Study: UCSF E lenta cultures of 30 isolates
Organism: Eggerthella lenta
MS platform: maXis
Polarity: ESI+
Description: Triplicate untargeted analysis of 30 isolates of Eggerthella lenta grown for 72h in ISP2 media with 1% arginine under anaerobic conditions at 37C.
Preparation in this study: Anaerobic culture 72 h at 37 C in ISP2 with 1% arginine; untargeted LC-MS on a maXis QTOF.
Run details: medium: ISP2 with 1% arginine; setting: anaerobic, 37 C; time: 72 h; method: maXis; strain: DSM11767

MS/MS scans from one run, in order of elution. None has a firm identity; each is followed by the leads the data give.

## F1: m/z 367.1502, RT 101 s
strong (>30%): 86.0957 [C5H12N+] 120.0789 128.0635 131.0365 [C8H5NO+•] 144.0785 146.0598 [C9H8NO+] 156.0794 167.0722 [C12H9N+•] 168.0857 170.0586 [C8H10O4+•] 188.0716 [C11H10NO2+] 202.0867 [C12H12NO2+] 205.0951 230.0820 [C13H12NO3+] 247.1102 249.1550 365.1470
medium (5-30%): 110.0730 118.0695 129.1042 160.0757 [C10H10NO+] 212.0672 [C10H12O5+•] 229.0986 [C13H13N2O2+] 249.1269 298.0818 [C12H14N2O7+•] 349.1353 350.1460 [C17H22N2O6+•] 365.2037
-> Tentative composition C17H23N2O7+. The call may need more than this one scan.

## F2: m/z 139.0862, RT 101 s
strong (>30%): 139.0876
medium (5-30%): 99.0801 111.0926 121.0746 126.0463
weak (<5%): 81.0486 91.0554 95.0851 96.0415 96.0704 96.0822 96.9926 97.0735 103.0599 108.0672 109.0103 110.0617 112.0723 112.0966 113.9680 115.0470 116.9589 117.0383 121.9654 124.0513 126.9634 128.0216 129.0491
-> Composition C7H11N2O+; not identified further. A better scan would help confirm this.

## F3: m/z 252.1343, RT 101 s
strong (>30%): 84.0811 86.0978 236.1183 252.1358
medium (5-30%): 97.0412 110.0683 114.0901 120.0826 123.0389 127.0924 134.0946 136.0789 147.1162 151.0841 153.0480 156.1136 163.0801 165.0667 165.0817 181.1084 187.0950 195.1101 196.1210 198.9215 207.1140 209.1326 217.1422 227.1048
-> Tentative composition C12H18N3O3+. Another ion of the same compound would help confirm this.
